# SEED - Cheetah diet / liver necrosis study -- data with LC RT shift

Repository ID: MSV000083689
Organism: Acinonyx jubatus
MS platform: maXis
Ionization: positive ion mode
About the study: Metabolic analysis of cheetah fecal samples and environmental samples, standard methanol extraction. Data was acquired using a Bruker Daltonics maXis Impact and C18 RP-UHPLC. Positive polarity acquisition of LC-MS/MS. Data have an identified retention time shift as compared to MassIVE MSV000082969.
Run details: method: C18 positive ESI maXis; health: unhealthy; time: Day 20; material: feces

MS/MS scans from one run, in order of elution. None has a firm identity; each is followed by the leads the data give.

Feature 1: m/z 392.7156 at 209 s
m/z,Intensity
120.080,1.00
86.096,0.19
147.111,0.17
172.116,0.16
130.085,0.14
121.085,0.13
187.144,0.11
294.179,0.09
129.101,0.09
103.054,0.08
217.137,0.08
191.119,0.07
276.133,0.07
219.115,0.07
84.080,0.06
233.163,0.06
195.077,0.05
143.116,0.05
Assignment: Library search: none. Formula: undetermined. Small ions: 120.080 C8H10N+, 103.054 C8H7+, 86.096 C5H12N+, 84.080 C5H10N+.

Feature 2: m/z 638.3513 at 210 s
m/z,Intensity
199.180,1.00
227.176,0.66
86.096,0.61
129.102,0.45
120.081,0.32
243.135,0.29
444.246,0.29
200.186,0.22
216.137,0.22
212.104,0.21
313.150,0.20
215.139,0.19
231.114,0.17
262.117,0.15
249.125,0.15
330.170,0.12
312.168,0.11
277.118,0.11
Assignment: Likely formula C29H47N7O9 ([M+H]+, ion C29H48N7O9+). This scan alone may not settle the call. Confidence 0.89.
Annotated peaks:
86.096 = C5H12N+
120.081 = C8H10N+
129.102 = C6H13N2O+
199.180 = C11H23N2O+
215.139 = C10H19N2O3+
227.176 = C12H23N2O2+
231.114 = C13H15N2O2+
243.135 = C12H15N6+
249.125 = C16H15N3+•
262.117 = C13H16N3O3+
444.246 = C19H34N5O7+
Ranked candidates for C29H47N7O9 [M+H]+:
CCC(C)C(NC(=O)C1CCCN1C(=O)CNC(=O)C(NC(=O)C1CCCN1C(=O)C1CCCN1C(=O)CN)C(C)O)C(=O)O (in silico), p=0.06
CC(C)CC(NC(=O)C1CCCN1C(=O)CNC(=O)C(NC(=O)C1CCCN1C(=O)C1CCCN1C(=O)CN)C(C)O)C(=O)O (in silico), p=0.04
something else, p=0.90

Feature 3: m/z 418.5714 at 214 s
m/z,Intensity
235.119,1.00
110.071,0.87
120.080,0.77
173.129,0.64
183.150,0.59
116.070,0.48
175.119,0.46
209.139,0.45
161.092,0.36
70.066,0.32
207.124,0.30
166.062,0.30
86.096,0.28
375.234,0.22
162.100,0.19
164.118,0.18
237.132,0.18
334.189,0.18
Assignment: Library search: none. Formula: undetermined. Small ions: 164.118 C9H14N3+, 161.092 C6H13N2O3+, 116.070 C5H10NO2+, 110.071 C5H8N3+, 86.096 C5H12N+, 70.066 C4H8N+.

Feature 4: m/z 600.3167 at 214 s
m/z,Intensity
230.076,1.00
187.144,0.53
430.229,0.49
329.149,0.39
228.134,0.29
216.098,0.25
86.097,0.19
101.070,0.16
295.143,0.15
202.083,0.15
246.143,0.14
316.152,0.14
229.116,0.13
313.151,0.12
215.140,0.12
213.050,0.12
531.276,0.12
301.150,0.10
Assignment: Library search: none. Formula: undetermined. Small ions: 86.097 C5H12N+.

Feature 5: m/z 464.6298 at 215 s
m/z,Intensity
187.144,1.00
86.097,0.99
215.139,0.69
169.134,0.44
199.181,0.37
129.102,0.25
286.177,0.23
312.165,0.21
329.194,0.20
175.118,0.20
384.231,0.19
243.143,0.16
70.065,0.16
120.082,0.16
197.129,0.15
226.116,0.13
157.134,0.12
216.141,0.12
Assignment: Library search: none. Formula: undetermined. Small ions: 169.134 C9H17N2O+, 157.134 C8H17N2O+, 86.097 C5H12N+, 70.065 C4H8N+.

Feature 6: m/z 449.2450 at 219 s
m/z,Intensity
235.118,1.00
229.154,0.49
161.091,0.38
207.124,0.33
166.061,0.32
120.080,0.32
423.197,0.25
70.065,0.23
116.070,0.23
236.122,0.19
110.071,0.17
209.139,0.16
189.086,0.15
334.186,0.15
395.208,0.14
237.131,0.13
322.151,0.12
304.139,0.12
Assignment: Likely magnesium adduct ion: MgC17H37N4O8+. Confidence 0.81.

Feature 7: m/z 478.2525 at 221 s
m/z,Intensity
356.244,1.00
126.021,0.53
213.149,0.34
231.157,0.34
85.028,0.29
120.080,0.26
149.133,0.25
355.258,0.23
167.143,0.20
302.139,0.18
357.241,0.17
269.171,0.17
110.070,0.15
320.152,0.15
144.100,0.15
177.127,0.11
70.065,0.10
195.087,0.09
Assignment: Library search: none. Formula: undetermined. Small ions: 167.143 C11H19O+, 149.133 C11H17+, 120.080 C8H10N+, 85.028 C4H5O2+, 70.065 C4H8N+.

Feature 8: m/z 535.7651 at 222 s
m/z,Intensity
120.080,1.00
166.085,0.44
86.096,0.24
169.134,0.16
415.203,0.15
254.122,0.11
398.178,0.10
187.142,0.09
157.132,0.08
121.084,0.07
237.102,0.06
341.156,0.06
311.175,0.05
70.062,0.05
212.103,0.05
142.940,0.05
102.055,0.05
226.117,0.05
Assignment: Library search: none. Formula: undetermined. Small ions: 169.134 C9H17N2O+, 120.080 C8H10N+, 102.055 C4H8NO2+, 86.096 C5H12N+.

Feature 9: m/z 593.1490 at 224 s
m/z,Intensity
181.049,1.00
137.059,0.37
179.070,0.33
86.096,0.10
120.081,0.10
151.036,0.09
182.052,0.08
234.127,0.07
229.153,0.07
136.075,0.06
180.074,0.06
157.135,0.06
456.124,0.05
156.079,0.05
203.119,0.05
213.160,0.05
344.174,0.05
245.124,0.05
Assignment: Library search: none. Formula: undetermined. Small ions: 120.081 C8H10N+, 86.096 C5H12N+.

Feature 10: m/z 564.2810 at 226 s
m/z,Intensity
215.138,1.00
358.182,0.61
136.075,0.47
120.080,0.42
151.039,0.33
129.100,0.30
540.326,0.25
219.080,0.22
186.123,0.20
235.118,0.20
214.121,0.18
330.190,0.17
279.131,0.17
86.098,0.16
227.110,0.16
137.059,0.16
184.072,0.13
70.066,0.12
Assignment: Tentative composition C30H38N5O6+. This ion alone may not settle the call. Confidence 0.60.
Annotated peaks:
120.080 = C8H10N+
136.075 = C8H10NO+
137.059 = C8H9O2+
151.039 = C8H7O3+
184.072 = C7H10N3O3+
186.123 = C8H16N3O2+
215.138 = C10H19N2O3+
219.080 = C16H11O+
279.131 = C12H17N5O3+•
330.190 = C16H28NO6+

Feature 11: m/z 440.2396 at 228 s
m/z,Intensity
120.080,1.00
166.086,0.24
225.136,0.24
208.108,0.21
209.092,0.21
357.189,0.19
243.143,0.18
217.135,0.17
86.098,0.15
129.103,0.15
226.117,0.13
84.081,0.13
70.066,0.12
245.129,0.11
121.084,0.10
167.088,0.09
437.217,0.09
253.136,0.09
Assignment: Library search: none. Candidate ion formulas, none certain: C21H34N3O7+ 0.15. Small ions: 129.103 C6H13N2O+, 120.080 C8H10N+, 84.081 C5H10N+, 70.066 C4H8N+.

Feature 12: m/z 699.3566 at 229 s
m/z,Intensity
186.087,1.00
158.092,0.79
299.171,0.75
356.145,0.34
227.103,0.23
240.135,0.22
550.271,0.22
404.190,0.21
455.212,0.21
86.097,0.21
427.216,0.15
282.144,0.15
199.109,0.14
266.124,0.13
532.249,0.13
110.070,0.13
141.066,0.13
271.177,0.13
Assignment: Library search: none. Formula: undetermined. Small ions: 141.066 C6H9N2O2+, 110.070 C5H8N3+, 86.097 C5H12N+.

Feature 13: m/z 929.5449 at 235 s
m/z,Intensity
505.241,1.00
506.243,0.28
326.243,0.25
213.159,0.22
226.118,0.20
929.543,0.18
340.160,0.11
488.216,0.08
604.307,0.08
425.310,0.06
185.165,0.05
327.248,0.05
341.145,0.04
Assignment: Likely formula C45H72N10O11 ([M+H]+, ion C45H73N10O11+). Confidence 0.74.
Annotated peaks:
185.165 = C10H21N2O+
213.159 = C11H21N2O2+
226.118 = C10H16N3O3+
326.243 = C17H32N3O3+
929.543 = C45H73N10O11+ (precursor)

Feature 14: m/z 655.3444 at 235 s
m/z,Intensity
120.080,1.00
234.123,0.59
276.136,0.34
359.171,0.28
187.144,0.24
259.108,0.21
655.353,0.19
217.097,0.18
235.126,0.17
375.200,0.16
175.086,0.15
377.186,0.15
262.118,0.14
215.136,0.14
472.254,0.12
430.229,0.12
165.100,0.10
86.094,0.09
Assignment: Likely formula C33H46N6O8 ([M+H]+, ion C33H47N6O8+). Likely class: Carboxylic acids and derivatives. This scan alone may not settle the call. Confidence 0.91.
Annotated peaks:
120.080 = C8H10N+
175.086 = C10H11N2O+
187.144 = C9H19N2O2+
217.097 = C12H13N2O2+
234.123 = C12H16N3O2+
259.108 = C14H15N2O3+
262.118 = C13H16N3O3+
377.186 = C23H25N2O3+
472.254 = C24H34N5O5+
Ranked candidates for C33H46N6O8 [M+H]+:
CCC(C)C(NC(=O)C(NC(=O)C(CCC(N)=O)NC(=O)C(N)Cc1ccccc1)C(C)O)C(=O)NC(Cc1ccccc1)C(=O)O (in silico), p=0.12
CC(C)CC(NC(=O)C(NC(=O)C(CCC(N)=O)NC(=O)C(N)Cc1ccccc1)C(C)O)C(=O)NC(Cc1ccccc1)C(=O)O (in silico), p=0.07
something else, p=0.81

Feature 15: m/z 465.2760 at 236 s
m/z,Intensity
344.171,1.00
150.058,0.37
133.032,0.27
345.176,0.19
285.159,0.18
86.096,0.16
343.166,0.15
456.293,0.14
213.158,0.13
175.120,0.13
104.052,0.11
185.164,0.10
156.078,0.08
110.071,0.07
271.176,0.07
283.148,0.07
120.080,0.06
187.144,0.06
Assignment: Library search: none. Formula: undetermined. Small ions: 120.080 C8H10N+, 86.096 C5H12N+.

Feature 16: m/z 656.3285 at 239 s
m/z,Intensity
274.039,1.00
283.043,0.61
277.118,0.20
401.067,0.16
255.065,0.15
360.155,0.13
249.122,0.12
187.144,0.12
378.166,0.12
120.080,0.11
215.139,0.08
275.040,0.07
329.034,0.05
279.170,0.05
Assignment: Likely formula C33H45N5O9 ([M+H]+, ion C33H46N5O9+). This scan alone may not settle the call. Confidence 0.79.
Annotated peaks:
120.080 = C8H10N+
187.144 = C9H19N2O2+
215.139 = C10H19N2O3+
277.118 = C14H17N2O4+
279.170 = C15H23N2O3+
360.155 = C18H22N3O5+
378.166 = C18H24N3O6+
Ranked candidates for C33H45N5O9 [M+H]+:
CCC(C)C(NC(=O)C(NC(=O)C(CCC(=O)O)NC(=O)C(N)Cc1ccccc1)C(C)O)C(=O)NC(Cc1ccccc1)C(=O)O (in silico), p=0.12
something else, p=0.88

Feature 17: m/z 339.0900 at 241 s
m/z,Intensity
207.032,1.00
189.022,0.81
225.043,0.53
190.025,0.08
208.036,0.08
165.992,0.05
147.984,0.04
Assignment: Likely siloxane background ion. Confidence 0.95.

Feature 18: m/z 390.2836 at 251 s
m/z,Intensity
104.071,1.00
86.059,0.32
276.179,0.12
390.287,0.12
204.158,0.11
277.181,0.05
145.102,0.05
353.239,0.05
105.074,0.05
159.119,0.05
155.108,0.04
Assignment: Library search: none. Candidate ion formulas, none certain: C20H40NO6+ 0.48. Small ions: 104.071 C4H10NO2+, 86.059 C4H8NO+.

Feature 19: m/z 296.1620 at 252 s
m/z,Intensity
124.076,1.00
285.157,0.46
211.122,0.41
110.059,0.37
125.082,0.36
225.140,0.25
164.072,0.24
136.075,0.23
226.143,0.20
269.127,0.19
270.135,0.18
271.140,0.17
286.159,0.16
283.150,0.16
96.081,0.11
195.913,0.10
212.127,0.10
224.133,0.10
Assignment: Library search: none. Formula: undetermined. Small ions: 124.076 C7H10NO+, 96.081 C6H10N+.

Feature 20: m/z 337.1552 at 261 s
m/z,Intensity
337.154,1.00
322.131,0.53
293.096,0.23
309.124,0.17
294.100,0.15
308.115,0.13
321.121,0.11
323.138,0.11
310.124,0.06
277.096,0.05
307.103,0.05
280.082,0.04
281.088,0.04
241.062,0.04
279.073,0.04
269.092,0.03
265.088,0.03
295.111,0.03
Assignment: Likely formula C20H20N2O3 ([M+H]+, ion C20H21N2O3+). Confidence 0.77.
Annotated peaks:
269.092 = C15H13N2O3+ (C5H8 lost)
277.096 = C17H13N2O2+ (C3H8O lost)
294.100 = C17H14N2O3+•
308.115 = C18H16N2O3+•
309.124 = C18H17N2O3+ (C2H4 lost)
322.131 = C19H18N2O3+•
323.138 = C19H19N2O3+ (CH2 lost)
337.154 = C20H21N2O3+ (precursor)

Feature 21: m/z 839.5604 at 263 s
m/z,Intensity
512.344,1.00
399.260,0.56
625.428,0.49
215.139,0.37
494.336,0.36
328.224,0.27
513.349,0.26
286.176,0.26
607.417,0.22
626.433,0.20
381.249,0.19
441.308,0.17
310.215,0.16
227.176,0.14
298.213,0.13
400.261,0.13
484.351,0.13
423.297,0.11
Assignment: Tentative composition C48H80NaO10+. This scan alone may not settle the call. Confidence 0.57.
Annotated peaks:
310.215 = C18H30O4+•
381.249 = C18H37O8+
399.260 = C18H39O9+
441.308 = C21H45O9+
484.351 = C29H49NaO4+•
512.344 = C30H49NaO5+•
Ranked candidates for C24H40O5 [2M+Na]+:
cholic acid, CC(CCC(=O)O)C1CCC2C3C(O)CC4CC(O)CCC4(C)C3CC(O)C12C, p=0.11
3a,4b,12a-Trihydroxy-5b-cholanoic acid, CC(CCC(=O)O)C1CCC2C3CCC4C(O)C(O)CCC4(C)C3CC(O)C12C, p=0.03
something else, p=0.86

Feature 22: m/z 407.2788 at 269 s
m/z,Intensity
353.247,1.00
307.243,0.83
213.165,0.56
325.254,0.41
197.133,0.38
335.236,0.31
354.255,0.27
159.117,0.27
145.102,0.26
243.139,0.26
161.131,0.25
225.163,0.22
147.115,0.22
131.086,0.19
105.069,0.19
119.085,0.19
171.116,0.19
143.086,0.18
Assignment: [M+H]+ of C24H38O5, probably 3-alpha-7-beta-12-keto, CC(CCC(=O)O)C1CCC2C3C(O)CC4CC(O)CCC4(C)C3CC(=O)C12C. Likely class: Steroids and steroid derivatives. Confidence 0.78.
Annotated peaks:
105.069 = C8H9+
119.085 = C9H11+
131.086 = C10H11+
145.102 = C11H13+
159.117 = C12H15+
171.116 = C13H15+
197.133 = C15H17+
307.243 = C23H31+
325.254 = C23H33O+ (CH6O4 lost)
335.236 = C24H31O+ (H8O4 lost)
353.247 = C24H33O2+ (3 H2O lost)
354.255 = C24H34O2+•
Ranked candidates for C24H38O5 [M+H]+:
3-alpha-7-beta-12-keto, CC(CCC(=O)O)C1CCC2C3C(O)CC4CC(O)CCC4(C)C3CC(=O)C12C, p=0.78
CC(CCC(=O)O)C1CC(=O)C2C3CCC4CC(O)CCC4(C)C3CC(O)C12C, p=0.03
something else, p=0.19

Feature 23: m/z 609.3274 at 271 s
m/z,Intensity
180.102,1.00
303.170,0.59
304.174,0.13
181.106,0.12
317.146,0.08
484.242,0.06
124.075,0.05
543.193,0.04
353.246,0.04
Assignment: Likely formula C33H44N4O7 ([M+H]+, ion C33H45N4O7+). Likely class: Tetrapyrroles and derivatives. Confidence 0.85.
Annotated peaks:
180.102 = C10H14NO2+
303.170 = C17H23N2O3+
317.146 = C12H21N4O6+
353.246 = C24H33O2+
484.242 = C26H34N3O6+
Ranked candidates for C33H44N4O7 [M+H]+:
CCC1=C(C)C(Cc2[nH]c(Cc3[nH]c(CC4NC(=O)C(C)=C4CCO)c(C)c3CCC(=O)O)c(CCC(=O)O)c2C)NC1=O, p=0.30
CC=C1C(=O)NC(Cc2[nH]c(Cc3[nH]c(=CC4NC(=O)C(C)C4CC)c(=CO)c3CCC(=O)O)c(CCC(=O)O)c2C)C1C, p=0.04
CCC1C(=O)NC(Cc2[nH]c(Cc3[nH]c(C=C4NC(=O)C(C)C4CC)c(C)c3CCC(=O)O)c(CCC(=O)O)c2C)C1=CO, p=0.04
something else, p=0.62

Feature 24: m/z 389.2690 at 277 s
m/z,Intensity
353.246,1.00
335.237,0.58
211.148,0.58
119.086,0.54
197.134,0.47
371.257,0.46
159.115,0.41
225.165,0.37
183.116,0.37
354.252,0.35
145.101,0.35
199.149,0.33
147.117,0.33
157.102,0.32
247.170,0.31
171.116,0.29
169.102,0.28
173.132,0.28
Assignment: [M+H-2H2O]+ of C24H40O6; probably CC(CCC(=O)O)C1CCC2C3C(O)C(O)C4CC(O)CCC4(C)C3CC(O)C12C or a near isomer. Likely class: Steroids and steroid derivatives. Confidence 0.81.
Annotated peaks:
119.086 = C9H11+
145.101 = C11H13+
147.117 = C11H15+
157.102 = C12H13+
171.116 = C13H15+
173.132 = C13H17+
183.116 = C14H15+
199.149 = C15H19+
211.148 = C16H19+
225.165 = C17H21+
247.170 = C16H23O2+
335.237 = C24H31O+ (3 H2O lost)
353.246 = C24H33O2+ (2 H2O lost)
371.257 = C24H35O3+ (H2O lost)
Ranked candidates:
3beta,7alpha,12alpha-Trihydroxychol-5-en-24-oic Acid, CC(CCC(=O)O)C1CCC2C3C(O)C=C4CC(O)CCC4(C)C3CC(O)C12C as [M+H-H2O]+, p=0.11
CC(CCC(=O)O)C1CCC2C3C(O)C(O)C4CC(O)CCC4(C)C3CC(O)C12C as [M+H-2H2O]+, p=0.05
CC(CCC(=O)O)C1CCC2C3C(=O)C(O)C4CC(O)CCC4(C)C3CCC12C as [M+H-H2O]+, p=0.04
something else, p=0.80

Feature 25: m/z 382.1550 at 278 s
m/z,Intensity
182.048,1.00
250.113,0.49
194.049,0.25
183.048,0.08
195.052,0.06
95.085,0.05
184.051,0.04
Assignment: [M+H]+ of C16H23N5O4S, probably CSc1nc(NCC=C(C)C)c2ncn(C3OC(CO)C(O)C3O)c2n1. Likely class: Purine nucleosides. Confidence 0.72.
Annotated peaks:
95.085 = C7H11+
183.048 = C9H11O2S+
250.113 = C11H16N5S+
Ranked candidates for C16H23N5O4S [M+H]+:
CSc1nc(NCC=C(C)C)c2ncn(C3OC(CO)C(O)C3O)c2n1, p=0.72
CSc1nc2c(NCC=C(C)C)ncnc2n1C1OC(CO)C(O)C1O, p=0.04
something else, p=0.24
